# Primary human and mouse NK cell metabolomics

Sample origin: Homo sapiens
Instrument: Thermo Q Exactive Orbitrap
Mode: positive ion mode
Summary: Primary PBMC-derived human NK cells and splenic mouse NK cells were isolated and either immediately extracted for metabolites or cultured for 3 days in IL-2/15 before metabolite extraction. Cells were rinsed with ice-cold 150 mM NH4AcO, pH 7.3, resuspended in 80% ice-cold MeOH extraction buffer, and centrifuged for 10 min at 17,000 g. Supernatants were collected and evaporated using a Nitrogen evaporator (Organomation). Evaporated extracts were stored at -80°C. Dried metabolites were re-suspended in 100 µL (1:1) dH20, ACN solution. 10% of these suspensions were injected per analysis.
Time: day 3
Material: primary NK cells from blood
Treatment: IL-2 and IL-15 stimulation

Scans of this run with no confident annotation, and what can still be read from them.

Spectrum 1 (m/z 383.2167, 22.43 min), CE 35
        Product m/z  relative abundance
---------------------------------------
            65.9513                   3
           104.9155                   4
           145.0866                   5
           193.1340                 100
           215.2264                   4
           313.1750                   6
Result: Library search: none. Tentative formulas, best first: C19H31N2O6+ (81% of fragment height).

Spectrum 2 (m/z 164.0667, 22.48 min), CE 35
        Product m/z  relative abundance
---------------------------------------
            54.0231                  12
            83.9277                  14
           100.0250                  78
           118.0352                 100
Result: Probably not a sample metabolite as such: magnesium adduct ion, MgC6H10N3O+. Confidence 0.66.

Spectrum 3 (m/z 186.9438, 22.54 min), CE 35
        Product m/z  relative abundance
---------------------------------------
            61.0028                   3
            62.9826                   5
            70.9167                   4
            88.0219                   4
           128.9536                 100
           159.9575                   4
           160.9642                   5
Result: Reads as inorganic or metal-containing ion. Confidence 0.80.

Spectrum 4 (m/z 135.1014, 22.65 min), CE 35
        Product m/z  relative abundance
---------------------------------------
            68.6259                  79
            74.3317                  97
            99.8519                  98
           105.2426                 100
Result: Composition C6H15O3+; not identified further. This scan alone may not settle the call. Much of the strong signal is not assigned to this ion.

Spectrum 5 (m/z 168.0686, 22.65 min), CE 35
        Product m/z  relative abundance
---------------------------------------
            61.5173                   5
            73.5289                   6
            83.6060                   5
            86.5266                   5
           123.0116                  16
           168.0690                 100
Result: Composition C5H14NO3S+; not identified further. Possibly formed in the source.

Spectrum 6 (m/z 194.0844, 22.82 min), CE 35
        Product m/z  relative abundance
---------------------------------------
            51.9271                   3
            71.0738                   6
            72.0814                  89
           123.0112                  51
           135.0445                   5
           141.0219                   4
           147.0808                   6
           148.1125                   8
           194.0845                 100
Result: Tentatively 3-[2-hydroxypropyl(methyl)amino]propane-1-sulfonic acid, CC(O)CN(C)CCCS(=O)(=O)O or a related isomer (C7H17NO4S, [M+H-H2O]+). Confidence 0.50.
Possible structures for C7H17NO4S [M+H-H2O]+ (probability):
  3-[2-hydroxypropyl(methyl)amino]propane-1-sulfonic acid, CC(O)CN(C)CCCS(=O)(=O)O: 0.27
  C[N+](C)(CCO)CCCS(=O)(=O)[O-]: 0.03
  something else: 0.70
Assigned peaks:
  72.0814 C4H10N+ (C3H6O3S lost)
  123.0112 C3H7O3S+ (C4H9N lost)
  194.0845 C7H16NO3S+ (precursor)

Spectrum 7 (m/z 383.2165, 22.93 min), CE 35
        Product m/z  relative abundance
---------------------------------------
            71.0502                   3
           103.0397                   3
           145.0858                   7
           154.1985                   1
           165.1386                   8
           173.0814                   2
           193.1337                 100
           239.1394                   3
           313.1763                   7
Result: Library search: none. Tentative formulas, best first: C19H31N2O6+ (96% of fragment height). If right, neutral C19H30N2O6, [M+H]+. If C19H31N2O6+: assigned ions: 313.1763 C15H25N2O5+, 193.1337 C11H17N2O+, 165.1386 C10H17N2+, 145.0858 C7H13O3+.

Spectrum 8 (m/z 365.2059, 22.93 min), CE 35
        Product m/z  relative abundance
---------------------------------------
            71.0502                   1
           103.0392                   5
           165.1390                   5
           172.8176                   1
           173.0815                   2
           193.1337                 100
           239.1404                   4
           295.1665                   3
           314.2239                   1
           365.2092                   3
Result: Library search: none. Tentative formulas, best first: C19H29N2O5+ (91% of fragment height). If right, neutral C19H28N2O5, [M+H]+. If C19H29N2O5+: fragment formulas: 193.1337 C11H17N2O+, 165.1390 C10H17N2+, 103.0392 C4H7O3+.

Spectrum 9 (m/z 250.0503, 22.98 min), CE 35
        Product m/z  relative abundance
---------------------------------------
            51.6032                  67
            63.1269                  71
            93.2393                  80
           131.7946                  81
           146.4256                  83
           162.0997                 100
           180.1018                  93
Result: Composition C7H17KNO4S+; not identified further. This ion alone may not settle the call. Much of the strong signal is not assigned to this ion.

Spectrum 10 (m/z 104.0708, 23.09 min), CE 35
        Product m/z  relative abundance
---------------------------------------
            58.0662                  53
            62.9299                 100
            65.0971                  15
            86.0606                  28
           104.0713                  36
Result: Best ion formula, uncertain: C4H10NO2+.

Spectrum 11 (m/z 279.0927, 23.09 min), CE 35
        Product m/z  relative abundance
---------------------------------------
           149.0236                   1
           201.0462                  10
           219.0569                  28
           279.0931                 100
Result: Best ion formula, uncertain: C18H16OP+.

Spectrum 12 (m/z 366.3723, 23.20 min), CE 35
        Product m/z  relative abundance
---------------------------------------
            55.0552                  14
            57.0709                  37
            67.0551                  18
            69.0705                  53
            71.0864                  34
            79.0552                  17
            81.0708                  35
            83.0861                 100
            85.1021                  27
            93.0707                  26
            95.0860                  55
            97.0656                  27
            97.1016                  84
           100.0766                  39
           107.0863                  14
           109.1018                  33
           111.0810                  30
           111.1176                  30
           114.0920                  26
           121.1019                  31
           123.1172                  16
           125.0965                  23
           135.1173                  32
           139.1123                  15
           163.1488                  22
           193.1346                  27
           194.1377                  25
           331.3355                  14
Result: Likely formula C24H47NO ([M+H]+, ion C24H48NO+). Confidence 0.93.
Assigned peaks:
  55.0552 C4H7+
  57.0709 C4H9+
  67.0551 C5H7+
  69.0705 C5H9+
  71.0864 C5H11+
  79.0552 C6H7+
  81.0708 C6H9+
  83.0861 C6H11+
  85.1021 C6H13+
  93.0707 C7H9+
  95.0860 C7H11+
  97.0656 C6H9O+
  97.1016 C7H13+
  100.0766 C5H10NO+
  107.0863 C8H11+
  109.1018 C8H13+
  111.0810 C7H11O+
  111.1176 C8H15+
  114.0920 C6H12NO+
  121.1019 C9H13+
  123.1172 C9H15+
  125.0965 C8H13O+
  135.1173 C10H15+
  139.1123 C9H15O+
  163.1488 C12H19+
  331.3355 C24H43+ (H2O + NH3 lost)

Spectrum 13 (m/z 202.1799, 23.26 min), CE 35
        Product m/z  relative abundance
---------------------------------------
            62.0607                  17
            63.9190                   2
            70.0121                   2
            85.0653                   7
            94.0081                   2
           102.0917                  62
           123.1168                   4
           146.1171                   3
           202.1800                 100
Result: Likely 4-Hydroxy-1-(2-hydroxyethyl)-2,2,6,6-tetramethylpiperidine, CC1(C)CC(O)CC(C)(C)N1CCO (C11H23NO2, [M+H]+). Confidence 0.78.
Possible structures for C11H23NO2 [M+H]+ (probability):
  4-Hydroxy-1-(2-hydroxyethyl)-2,2,6,6-tetramethylpiperidine, CC1(C)CC(O)CC(C)(C)N1CCO: 0.78
  1-(2-hydroxyethyl)-2,2,5,6-tetramethylpiperidin-4-ol, CC1C(O)CC(C)(C)N(CCO)C1C: 0.04
  1-(2-hydroxyethyl)-2,2,5,5-tetramethylpiperidin-4-ol, CC1(C)CN(CCO)C(C)(C)CC1O: 0.04
  something else: 0.14
Assigned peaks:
  62.0607 C2H8NO+ (C9H16O lost)
  85.0653 C5H9O+ (C6H15NO lost)
  102.0917 C5H12NO+ (C6H12O lost)
  123.1168 C9H15+ (C2H9NO2 lost)
  146.1171 C7H16NO2+ (C4H8 lost)
  202.1800 C11H24NO2+ (precursor)

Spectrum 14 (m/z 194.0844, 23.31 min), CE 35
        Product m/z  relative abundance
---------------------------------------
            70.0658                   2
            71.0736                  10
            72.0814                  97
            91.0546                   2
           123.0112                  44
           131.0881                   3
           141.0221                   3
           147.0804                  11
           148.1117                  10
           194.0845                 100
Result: Best ion formula, uncertain: C7H16NO3S+. Confidence 0.77.
Assigned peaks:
  72.0814 C4H10N+ (C3H6O3S lost)
  123.0112 C3H7O3S+ (C4H9N lost)
  194.0845 C7H16NO3S+ (precursor)

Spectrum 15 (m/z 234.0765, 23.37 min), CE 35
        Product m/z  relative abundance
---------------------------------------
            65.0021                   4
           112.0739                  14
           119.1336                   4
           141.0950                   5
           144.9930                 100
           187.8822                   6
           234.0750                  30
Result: Likely formula C7H17NO4S ([M+Na]+, ion C7H17NNaO4S+). Likely class: Organic sulfonic acids and derivatives. Confidence 0.87.
Possible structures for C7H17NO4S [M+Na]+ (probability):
  C[N+](C)(CCO)CCCS(=O)(=O)[O-]: 0.32
  something else: 0.68
Assigned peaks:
  112.0739 C4H11NNaO+ (C3H6O3S lost)
  144.9930 C3H6NaO3S+ (C4H11NO lost)

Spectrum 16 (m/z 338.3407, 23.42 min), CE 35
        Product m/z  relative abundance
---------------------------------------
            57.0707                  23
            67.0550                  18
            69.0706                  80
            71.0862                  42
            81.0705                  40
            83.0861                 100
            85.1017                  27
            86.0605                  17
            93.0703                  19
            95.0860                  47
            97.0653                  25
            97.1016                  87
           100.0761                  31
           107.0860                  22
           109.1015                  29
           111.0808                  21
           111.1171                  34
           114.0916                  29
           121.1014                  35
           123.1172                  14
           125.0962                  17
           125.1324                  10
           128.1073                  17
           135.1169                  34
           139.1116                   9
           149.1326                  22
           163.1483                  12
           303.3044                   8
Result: Likely formula C22H43NO ([M+H]+, ion C22H44NO+). Confidence 0.95.
Assigned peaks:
  57.0707 C4H9+
  67.0550 C5H7+
  69.0706 C5H9+
  71.0862 C5H11+
  81.0705 C6H9+
  83.0861 C6H11+
  85.1017 C6H13+
  86.0605 C4H8NO+
  93.0703 C7H9+
  95.0860 C7H11+
  97.0653 C6H9O+
  97.1016 C7H13+
  100.0761 C5H10NO+
  107.0860 C8H11+
  109.1015 C8H13+
  111.0808 C7H11O+
  111.1171 C8H15+
  114.0916 C6H12NO+
  121.1014 C9H13+
  123.1172 C9H15+
  125.0962 C8H13O+
  125.1324 C9H17+
  128.1073 C7H14NO+
  135.1169 C10H15+
  139.1116 C9H15O+ (C13H29N lost)
  149.1326 C11H17+ (C11H27NO lost)
  163.1483 C12H19+ (C10H25NO lost)
  303.3044 C22H39+ (H2O + NH3 lost)

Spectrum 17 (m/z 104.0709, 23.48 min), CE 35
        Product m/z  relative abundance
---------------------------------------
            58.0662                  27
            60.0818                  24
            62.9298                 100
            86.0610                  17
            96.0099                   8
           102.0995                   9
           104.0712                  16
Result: Likely formula C4H9NO2 ([M+H]+, ion C4H10NO2+).

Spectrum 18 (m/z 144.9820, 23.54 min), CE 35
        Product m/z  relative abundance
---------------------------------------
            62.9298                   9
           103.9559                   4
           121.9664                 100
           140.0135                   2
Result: Reads as inorganic or metal-containing ion. Confidence 0.80.

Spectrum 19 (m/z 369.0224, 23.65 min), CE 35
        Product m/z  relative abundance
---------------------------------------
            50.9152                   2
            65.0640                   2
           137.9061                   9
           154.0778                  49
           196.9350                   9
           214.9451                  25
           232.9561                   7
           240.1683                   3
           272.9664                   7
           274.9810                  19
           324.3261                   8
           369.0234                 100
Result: Reads as inorganic or metal-containing ion. Confidence 0.80.
